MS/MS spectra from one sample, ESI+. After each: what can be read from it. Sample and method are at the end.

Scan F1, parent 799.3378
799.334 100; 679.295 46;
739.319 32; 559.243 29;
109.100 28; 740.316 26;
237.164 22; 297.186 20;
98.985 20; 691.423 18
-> Precursor loses C2H4O2 to 739.319. Formula: undetermined. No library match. tR 334 s.

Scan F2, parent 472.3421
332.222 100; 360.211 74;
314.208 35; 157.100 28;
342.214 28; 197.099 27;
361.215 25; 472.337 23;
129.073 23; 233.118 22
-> Formula: undetermined. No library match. tR 540 s.

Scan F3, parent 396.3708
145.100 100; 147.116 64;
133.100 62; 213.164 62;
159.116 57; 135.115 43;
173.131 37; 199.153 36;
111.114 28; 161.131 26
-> Formula: undetermined. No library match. tR 511 s.

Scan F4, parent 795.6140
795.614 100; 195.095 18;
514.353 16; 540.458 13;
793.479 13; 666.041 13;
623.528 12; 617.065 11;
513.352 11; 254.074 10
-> Formula: undetermined. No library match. tR 703 s.

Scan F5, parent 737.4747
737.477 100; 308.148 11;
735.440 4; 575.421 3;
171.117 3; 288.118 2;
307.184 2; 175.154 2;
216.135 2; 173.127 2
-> Precursor loses C6H10O5 to 575.421. By mass alone: 171.117 C13H15+. Formula: undetermined. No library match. tR 568 s.

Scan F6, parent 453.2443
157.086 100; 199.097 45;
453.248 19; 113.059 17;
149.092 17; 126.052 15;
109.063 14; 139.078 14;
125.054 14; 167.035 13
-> Formula: undetermined. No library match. tR 390 s.

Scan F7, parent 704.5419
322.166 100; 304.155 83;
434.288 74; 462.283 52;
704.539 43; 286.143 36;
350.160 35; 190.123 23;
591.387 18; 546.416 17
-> Tentative formulas, best first: C42H74NO7+ 0.35. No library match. tR 610 s.

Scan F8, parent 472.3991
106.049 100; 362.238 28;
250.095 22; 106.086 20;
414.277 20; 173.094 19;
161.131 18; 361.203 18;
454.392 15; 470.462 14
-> Tentative composition C27H54NO5+. tR 511 s.

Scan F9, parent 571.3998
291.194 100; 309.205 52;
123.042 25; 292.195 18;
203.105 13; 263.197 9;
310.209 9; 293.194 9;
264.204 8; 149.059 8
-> C35H55O6+; most likely C35H54O6 as [M+H]+. No structure assigned. (p = 0.83). tR 493 s.
Peak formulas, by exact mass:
m/z 149.059 C9H9O2+
m/z 203.105 C13H15O2+
m/z 291.194 C18H27O3+
m/z 293.194 C14H29O6+
m/z 309.205 C18H29O4+
Candidates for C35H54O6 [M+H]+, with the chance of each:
CCCCCCCCCCCc1cc(O)cc(O)c1C(=O)OC(CCC)CCCCCCCc1cc(O)cc(O)c1 (20%)
not listed (80%)

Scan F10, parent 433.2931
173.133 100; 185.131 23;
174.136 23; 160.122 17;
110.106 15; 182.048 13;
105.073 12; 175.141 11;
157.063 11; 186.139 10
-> Tentative composition C26H41O5+. (p = 0.60). tR 400 s.
Peak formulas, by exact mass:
m/z 173.133 C13H17+
m/z 185.131 C14H17+

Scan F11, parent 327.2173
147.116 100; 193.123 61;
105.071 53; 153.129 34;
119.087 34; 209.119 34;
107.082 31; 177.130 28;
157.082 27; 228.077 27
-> Tentative composition C18H31O5+. Some main peaks are unassigned, so the spectrum may be mixed. tR 322 s.

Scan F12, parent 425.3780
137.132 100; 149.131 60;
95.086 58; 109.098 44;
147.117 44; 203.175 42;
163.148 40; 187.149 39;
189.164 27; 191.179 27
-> Ion formula C30H49O+; adduct and structure open. Some main peaks are unassigned, so the spectrum may be mixed. tR 439 s.

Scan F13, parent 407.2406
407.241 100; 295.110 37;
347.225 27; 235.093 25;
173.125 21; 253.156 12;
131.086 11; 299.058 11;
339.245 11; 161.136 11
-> By mass alone: 131.086 C10H11+. Formula: undetermined. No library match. tR 399 s.

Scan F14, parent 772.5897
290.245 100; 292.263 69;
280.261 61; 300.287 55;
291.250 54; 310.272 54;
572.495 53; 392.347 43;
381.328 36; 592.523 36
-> A weak lead: HexCer 37:2;O4, C43H81NO10, [M+H]+. (p = 0.58). tR 521 s.
Peak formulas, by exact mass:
m/z 280.261 C18H34NO+
m/z 292.263 C19H34NO+
m/z 300.287 C18H38NO2+
m/z 310.272 C19H36NO2+

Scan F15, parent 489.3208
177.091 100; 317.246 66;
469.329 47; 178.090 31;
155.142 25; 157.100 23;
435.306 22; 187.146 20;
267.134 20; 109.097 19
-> Tentative composition C29H45O6+. tR 289 s.

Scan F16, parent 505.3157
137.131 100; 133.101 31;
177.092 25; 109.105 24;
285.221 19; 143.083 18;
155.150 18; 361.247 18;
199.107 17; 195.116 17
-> Tentative composition C29H45O7+. (p = 0.58). tR 244 s.
Peak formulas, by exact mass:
m/z 133.101 C10H13+
m/z 137.131 C10H17+
m/z 177.092 C11H13O2+
m/z 195.116 C15H15+
m/z 285.221 C20H29O+

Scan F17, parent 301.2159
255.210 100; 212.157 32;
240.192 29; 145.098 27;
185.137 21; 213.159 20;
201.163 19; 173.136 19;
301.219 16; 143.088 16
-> Ion formula C20H29O2+; adduct and structure open. Some main peaks are unassigned, so the spectrum may be mixed. tR 326 s.

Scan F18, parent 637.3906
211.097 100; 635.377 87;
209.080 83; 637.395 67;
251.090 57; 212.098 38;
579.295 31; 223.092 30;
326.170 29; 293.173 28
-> Formula: undetermined. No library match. tR 487 s.

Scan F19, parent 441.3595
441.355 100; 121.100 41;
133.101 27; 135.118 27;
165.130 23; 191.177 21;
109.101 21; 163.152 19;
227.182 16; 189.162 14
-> By mass alone: 133.101 C10H13+, 109.101 C8H13+. Formula: undetermined. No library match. tR 487 s.

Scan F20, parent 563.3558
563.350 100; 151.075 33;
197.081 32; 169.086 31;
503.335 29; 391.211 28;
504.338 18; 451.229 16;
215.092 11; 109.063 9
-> Precursor loses C2H4O2 to 503.335. Formula: undetermined. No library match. tR 495 s.

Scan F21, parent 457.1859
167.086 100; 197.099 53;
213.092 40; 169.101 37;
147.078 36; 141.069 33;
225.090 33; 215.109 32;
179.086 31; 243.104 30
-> Tentative composition C25H29O8+. (p = 0.60). tR 285 s.
Peak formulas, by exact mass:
m/z 141.069 C11H9+
m/z 167.086 C13H11+
m/z 169.101 C13H13+
m/z 179.086 C14H11+
m/z 213.092 C14H13O2+
m/z 225.090 C15H13O2+

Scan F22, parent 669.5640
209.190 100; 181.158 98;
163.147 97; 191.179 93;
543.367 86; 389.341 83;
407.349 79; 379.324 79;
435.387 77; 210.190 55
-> Formula: undetermined. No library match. tR 552 s.

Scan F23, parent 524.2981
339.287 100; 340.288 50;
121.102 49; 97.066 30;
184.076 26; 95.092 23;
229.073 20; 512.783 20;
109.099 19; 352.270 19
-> A weak lead: LPS 18:1, C24H46NO9P, [M+H]+. (p = 0.58). tR 357 s.
Peak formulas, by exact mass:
m/z 97.066 C6H9O+
m/z 121.102 C9H13+
m/z 184.076 C12H10NO+
m/z 339.287 C21H39O3+ loss of C3H8NO6P
m/z 352.270 C17H38NO6+ loss of C7H9O3P

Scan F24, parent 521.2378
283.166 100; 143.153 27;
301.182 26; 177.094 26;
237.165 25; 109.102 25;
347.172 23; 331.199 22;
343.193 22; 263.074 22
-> By mass alone: 143.153 C8H19N2+, 109.102 C8H13+. Formula: undetermined. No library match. tR 223 s.

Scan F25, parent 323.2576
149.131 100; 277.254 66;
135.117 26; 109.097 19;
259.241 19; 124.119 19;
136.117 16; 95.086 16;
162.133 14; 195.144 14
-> C20H35O3+; most likely C20H34O3 as [M+H]+. No structure assigned. Some main peaks are unassigned, so the spectrum may be mixed. tR 346 s.

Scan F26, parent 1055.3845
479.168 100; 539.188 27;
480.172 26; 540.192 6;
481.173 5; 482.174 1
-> Tentative composition C54H64NaO20+. (p = 0.54). tR 285 s.

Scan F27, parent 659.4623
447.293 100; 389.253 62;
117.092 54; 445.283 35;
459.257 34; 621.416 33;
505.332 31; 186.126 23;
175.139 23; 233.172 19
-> By mass alone: 117.092 C6H13O2+. Formula: undetermined. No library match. tR 484 s.

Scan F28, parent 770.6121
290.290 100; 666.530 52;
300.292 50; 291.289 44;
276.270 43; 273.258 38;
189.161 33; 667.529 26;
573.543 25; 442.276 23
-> Tentative composition C44H84NO9+. tR 575 s.

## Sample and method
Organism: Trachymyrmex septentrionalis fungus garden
MS platform: maXis
Preparation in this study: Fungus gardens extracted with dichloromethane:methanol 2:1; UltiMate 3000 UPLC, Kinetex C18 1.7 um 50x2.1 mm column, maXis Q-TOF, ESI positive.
Latitude and longitude as deposited: 30.48 N, 84.38 W
Method: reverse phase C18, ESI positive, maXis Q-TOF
Material: fungus garden
Extract: dichloromethane-methanol 2:1
Study: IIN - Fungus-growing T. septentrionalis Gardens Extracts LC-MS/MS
